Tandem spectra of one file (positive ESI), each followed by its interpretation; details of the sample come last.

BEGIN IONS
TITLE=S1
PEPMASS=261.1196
96.042 21
98.058 244 C5H8NO+ loss of C9H9NO2
99.060 27
107.048 999 C7H7O+ loss of C7H10N2O2
108.051 76
113.070 101 C5H9N2O+ loss of C9H8O2
119.048 126 C8H7O+ loss of C6H10N2O2
129.068 24
136.074 728 C8H10NO+ loss of C6H7NO2
137.077 64
147.043 39
153.064 24
154.072 180
155.080 235 C7H11N2O2+ loss of C7H6O
188.107 36
233.129 34
259.167 25
261.123 134 C14H17N2O3+ (precursor)
END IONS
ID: Likely cyclo(tyrosyl-prolyl), O=C1NC(Cc2ccc(O)cc2)C(=O)N2CCCC12 or a close isomer (C14H16N2O3, [M+H]+). Class: Carboxylic acids and derivatives. Elutes at 110 s.
Structure candidates for C14H16N2O3 [M+H]+, most likely first: cyclo(tyrosyl-prolyl), O=C1NC(Cc2ccc(O)cc2)C(=O)N2CCCC12 0.87 | O=C1NC2CCCN(C2=O)C1Cc1ccc(O)cc1 0.04 | not listed 0.09

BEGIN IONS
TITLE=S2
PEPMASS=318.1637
120.080 679 C8H10N+ loss of C5H14N2O6
125.069 701 C6H9N2O+ loss of C7H15NO5
129.101 434 C6H13N2O+ loss of C7H11NO5
130.064 442 C9H8N+ loss of C4H16N2O6
130.085 435 C6H12NO2+ loss of C7H12N2O4
142.084 196 C7H12NO2+ loss of C6H12N2O4
147.111 715 C6H15N2O2+ loss of C7H9NO4
153.101 560 C8H13N2O+ loss of C5H11NO5
157.083 277
181.098 207
185.077 196
199.115 277
217.133 185
227.118 689
244.165 978 C11H22N3O3+ loss of C2H2O3
255.112 428
300.171 999
301.173 212
END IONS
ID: Tentative composition C13H24N3O6+. Elutes at 190 s.

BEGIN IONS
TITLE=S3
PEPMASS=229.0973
97.074 22
98.058 42 C5H8NO+ loss of C5H9NOS
125.070 638 C6H9N2O+ loss of C4H8OS
126.073 48
153.066 20
153.101 82 C8H13N2O+ loss of C2H4OS
181.097 999 C9H13N2O2+ loss of CH4S
182.100 105
END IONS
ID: Tentatively cyclo(methionylpropyl), CSCCC1NC(=O)C2CCCN2C1=O or a related isomer (C10H16N2O2S, [M+H]+). Elutes at 195 s.
Structure candidates for C10H16N2O2S [M+H]+, most likely first: cyclo(methionylpropyl), CSCCC1NC(=O)C2CCCN2C1=O 0.59 | not listed 0.41

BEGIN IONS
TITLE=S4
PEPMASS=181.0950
97.967 151
98.058 50 C5H8NO+ loss of C4H5NO
101.949 62
113.033 43 C4H5N2O2+ loss of C5H8
115.053 109
115.978 39
118.943 55
125.070 999 C6H9N2O+ loss of C3H4O
126.943 52
127.973 39
128.056 92
141.048 39
142.061 47
153.102 97 C8H13N2O+ loss of CO
154.065 56
165.137 39
168.068 80
181.097 745 C9H13N2O2+ (precursor)
END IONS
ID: Tentative composition C9H13N2O2+. A better scan would help confirm this. Elutes at 199 s.

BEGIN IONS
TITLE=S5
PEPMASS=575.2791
115.085 100 C5H11N2O+
120.079 456 C8H10N+
126.055 75 C6H8NO2+
216.098 74
217.082 98
217.133 811 C13H17N2O+
218.136 77
226.119 314
234.109 134
245.129 588
246.132 141
314.134 113
314.170 133
331.161 735
332.164 77
428.214 999
429.217 245
575.282 995 C27H39N6O8+ (precursor)
END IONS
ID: Likely NC(=O)CCC(NC(=O)C1CCCN1C(=O)C1CCCN1C(=O)C(N)Cc1ccccc1)C(=O)NC(CO)C(=O)O or a close isomer (C27H38N6O8, [M+H]+). Class: Polypeptides. Elutes at 207 s.
Structure candidates for C27H38N6O8 [M+H]+, most likely first: NC(=O)CCC(NC(=O)C1CCCN1C(=O)C1CCCN1C(=O)C(N)Cc1ccccc1)C(=O)NC(CO)C(=O)O 0.76 | not listed 0.24

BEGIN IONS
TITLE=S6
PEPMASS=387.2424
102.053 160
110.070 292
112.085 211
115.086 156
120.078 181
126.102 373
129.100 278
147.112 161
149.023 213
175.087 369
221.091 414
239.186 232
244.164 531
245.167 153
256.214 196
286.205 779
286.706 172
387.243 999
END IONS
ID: Small ions: 115.086 C5H11N2O+, 102.053 C4H8NO2+. Elutes at 215 s.

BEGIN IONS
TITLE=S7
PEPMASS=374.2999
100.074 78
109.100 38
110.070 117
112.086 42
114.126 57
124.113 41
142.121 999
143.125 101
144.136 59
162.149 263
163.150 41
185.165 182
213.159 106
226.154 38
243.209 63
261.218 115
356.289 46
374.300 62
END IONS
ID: Formula candidates: C24H40NO2+, score 0.53; C19H40N3O4+, score 0.17. Assuming C24H40NO2+: fragments: 356.289 C24H38NO+, 261.218 C18H29O+, 243.209 C18H27+, 162.149 C8H20NO2+, 144.136 C8H18NO+, 142.121 C8H16NO+, 114.126 C7H16N+, 100.074 C5H10NO+. Elutes at 217 s.

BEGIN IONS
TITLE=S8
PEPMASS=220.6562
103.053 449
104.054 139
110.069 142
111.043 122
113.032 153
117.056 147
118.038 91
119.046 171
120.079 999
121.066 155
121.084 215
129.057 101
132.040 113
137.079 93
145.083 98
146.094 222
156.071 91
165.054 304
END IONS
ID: Unknown. Elutes at 222 s.

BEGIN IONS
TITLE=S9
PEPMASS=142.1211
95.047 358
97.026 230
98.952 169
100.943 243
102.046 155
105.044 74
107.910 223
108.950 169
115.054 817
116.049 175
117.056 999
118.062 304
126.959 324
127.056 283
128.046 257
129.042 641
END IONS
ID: Unknown. Elutes at 229 s.

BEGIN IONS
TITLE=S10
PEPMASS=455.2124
110.070 397 C5H8N3+
120.080 436 C8H10N+
129.101 999 C6H13N2O+
130.047 283
136.076 386
181.096 985 C9H13N2O2+
183.111 278 C9H15N2O2+
195.113 289
209.091 580 C10H13N2O3+
211.144 785
226.123 300
226.154 450
229.118 533
244.128 302 C10H18N3O4+
244.165 361
245.127 580 C14H17N2O2+
338.133 286 C15H20N3O6+ loss of C5H11NO2
430.256 461
END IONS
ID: C20H31N4O8+; most likely C20H32N4O9 as [M+H-H2O]+. No structure assigned. A better scan would help confirm this. Elutes at 237 s.
Structure candidates for C20H32N4O9 [M+H-H2O]+, most likely first: CC(C)C(NC(=O)C(CCC(=O)O)NC(=O)C1CCCN1C(=O)C(N)CCC(=O)O)C(=O)O (in silico) 0.13 | not listed 0.87

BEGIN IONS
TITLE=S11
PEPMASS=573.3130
112.085 84 C5H10N3+
120.079 61 C8H10N+
155.081 56 C7H11N2O2+
157.108 44
169.109 94
197.103 99
217.133 145 C13H17N2O+
226.119 36
245.129 93
331.161 75
365.230 31
413.229 45
428.215 95
459.235 43
476.261 50 C22H34N7O5+ loss of C5H7NO
556.289 91
557.286 34
573.314 999 C27H41N8O6+ (precursor)
END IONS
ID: Tentatively NC(N)=NCCCC(N)C(=O)NCC(=O)N1CCCC1C(=O)NC(Cc1ccccc1)C(=O)N1CCCC1C(=O)O or a related isomer (C27H40N8O6, [M+H]+). Class: Polypeptides. Elutes at 240 s.
Structure candidates for C27H40N8O6 [M+H]+, most likely first: NC(N)=NCCCC(N)C(=O)NCC(=O)N1CCCC1C(=O)NC(Cc1ccccc1)C(=O)N1CCCC1C(=O)O 0.10 | not listed 0.90

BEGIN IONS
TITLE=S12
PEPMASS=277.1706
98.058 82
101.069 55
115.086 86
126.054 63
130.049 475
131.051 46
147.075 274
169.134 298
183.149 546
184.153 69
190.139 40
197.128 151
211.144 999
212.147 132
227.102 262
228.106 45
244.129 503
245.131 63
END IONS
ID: Small ions: 169.134 C9H17N2O+, 115.086 C5H11N2O+, 101.069 C4H9N2O+. Elutes at 241 s.

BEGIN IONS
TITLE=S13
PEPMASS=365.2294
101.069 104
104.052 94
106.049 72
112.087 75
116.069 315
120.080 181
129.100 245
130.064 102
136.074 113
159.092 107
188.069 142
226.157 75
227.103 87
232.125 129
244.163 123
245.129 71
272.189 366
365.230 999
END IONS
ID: Small ions: 120.080 C8H10N+, 116.069 C5H10NO2+, 101.069 C4H9N2O+. Elutes at 245 s.

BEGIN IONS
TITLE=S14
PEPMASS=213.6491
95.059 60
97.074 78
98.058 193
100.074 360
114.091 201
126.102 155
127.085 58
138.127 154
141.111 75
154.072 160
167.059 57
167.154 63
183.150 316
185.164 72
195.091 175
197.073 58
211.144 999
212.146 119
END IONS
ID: Unknown. Elutes at 260 s.

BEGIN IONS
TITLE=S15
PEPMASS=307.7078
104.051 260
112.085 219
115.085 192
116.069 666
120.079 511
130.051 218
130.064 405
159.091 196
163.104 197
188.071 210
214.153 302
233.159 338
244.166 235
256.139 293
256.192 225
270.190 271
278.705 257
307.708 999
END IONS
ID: Unassigned. Elutes at 261 s.

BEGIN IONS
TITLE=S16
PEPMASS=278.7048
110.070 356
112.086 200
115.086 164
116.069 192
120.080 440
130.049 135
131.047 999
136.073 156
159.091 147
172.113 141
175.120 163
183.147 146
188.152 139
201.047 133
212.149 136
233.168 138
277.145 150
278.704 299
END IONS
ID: Unknown. Elutes at 262 s.

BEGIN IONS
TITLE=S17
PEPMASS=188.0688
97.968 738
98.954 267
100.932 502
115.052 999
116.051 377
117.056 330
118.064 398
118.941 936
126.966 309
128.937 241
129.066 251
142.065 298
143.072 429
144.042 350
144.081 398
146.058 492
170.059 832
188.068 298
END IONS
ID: Tentative composition C11H10NO2+. Much of the strong signal is not assigned to this ion. Elutes at 263 s.

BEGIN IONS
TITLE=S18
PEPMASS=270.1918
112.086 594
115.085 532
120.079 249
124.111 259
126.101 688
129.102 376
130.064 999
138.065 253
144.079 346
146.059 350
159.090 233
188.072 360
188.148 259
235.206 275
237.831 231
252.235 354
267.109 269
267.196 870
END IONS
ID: Small ions: 115.085 C5H11N2O+. Elutes at 263 s.

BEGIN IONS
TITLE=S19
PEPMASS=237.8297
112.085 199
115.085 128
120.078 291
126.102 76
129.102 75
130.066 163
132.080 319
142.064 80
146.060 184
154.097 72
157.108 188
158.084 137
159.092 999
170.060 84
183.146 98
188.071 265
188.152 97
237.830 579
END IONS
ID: No annotation. Elutes at 273 s.

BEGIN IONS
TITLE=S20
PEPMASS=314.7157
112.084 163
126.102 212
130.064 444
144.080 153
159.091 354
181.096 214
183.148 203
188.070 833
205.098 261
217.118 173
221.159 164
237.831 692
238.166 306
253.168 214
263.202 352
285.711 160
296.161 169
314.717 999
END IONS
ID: Unknown. Elutes at 275 s.

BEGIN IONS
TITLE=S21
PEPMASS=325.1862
98.058 827 C5H8NO+
102.053 398 C4H8NO2+
110.069 398 C5H8N3+
116.069 804 C5H10NO2+
120.066 446 C4H10NO3+
120.079 848 C8H10N+
125.070 249 C6H9N2O+
126.053 462 C6H8NO2+ loss of C9H17N3O2
129.100 632 C6H13N2O+ loss of C9H12N2O3
130.064 257 C9H8N+ loss of C6H17N3O4
141.100 413 C7H13N2O+ loss of C8H12N2O3
155.118 578 C8H15N2O+ loss of C7H10N2O3
183.113 365 C9H15N2O2+ loss of C6H10N2O2
183.150 413 C10H19N2O+ loss of C5H6N2O3
200.139 999
211.142 327 C11H19N2O2+ loss of C4H6N2O2
244.128 261 C10H18N3O4+ loss of C5H7N
325.186 247 C15H25N4O4+ (precursor)
END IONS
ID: Tentative composition C15H25N4O4+. The call may need more than this one scan. Elutes at 279 s.

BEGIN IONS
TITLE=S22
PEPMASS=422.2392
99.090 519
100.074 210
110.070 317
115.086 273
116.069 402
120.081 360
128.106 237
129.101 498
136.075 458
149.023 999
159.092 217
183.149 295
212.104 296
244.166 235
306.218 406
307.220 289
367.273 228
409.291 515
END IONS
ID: Small ions: 116.069 C5H10NO2+, 115.086 C5H11N2O+, 99.090 C5H11N2+. Elutes at 280 s.

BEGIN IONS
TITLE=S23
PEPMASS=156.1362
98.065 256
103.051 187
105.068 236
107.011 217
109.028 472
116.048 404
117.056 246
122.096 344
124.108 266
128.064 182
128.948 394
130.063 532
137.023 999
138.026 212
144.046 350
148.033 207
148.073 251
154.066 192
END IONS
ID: Neutral losses: CH4O to 124.108. Elutes at 284 s.

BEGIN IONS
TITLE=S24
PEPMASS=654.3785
126.054 27
183.150 51
195.112 44 C10H15N2O2+
200.139 97
211.144 91
215.139 23
228.133 80 C10H18N3O3+
244.129 70
308.197 82
312.191 33
314.171 85
325.187 43
330.202 108
409.243 27
427.255 999
428.258 203
429.258 37
654.383 56 C30H52N7O9+ (precursor)
END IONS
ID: Tentatively CCC(C)C(NC(=O)C(N)CC(N)=O)C(=O)N1CCCC1C(=O)N1CCCC1C(=O)NC(CC(C)C)C(=O)NC(C(=O)O)C(C)O or a related isomer (C30H51N7O9, [M+H]+). Class: Polypeptides. Elutes at 285 s.
Structure candidates for C30H51N7O9 [M+H]+, most likely first: CCC(C)C(NC(=O)C(N)CC(N)=O)C(=O)N1CCCC1C(=O)N1CCCC1C(=O)NC(CC(C)C)C(=O)NC(C(=O)O)C(C)O 0.37 | CC(C)CC(NC(=O)C1CCCN1C(=O)C1CCCN1C(=O)C(CC(C)C)NC(=O)C(N)CC(N)=O)C(=O)NC(C(=O)O)C(C)O 0.06 | not listed 0.57

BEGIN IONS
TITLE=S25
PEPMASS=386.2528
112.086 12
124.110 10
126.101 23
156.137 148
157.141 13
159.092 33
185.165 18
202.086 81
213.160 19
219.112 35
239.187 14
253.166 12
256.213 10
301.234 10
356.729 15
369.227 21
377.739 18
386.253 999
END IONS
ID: Neutral losses: NH3 to 369.227. Elutes at 290 s.

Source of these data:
Species: Photorhabdus
Mass spectrometer: impact
Preparation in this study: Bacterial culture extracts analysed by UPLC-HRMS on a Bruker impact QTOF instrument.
Dataset: Xenorhabdus Photorhabdus GoetheUni
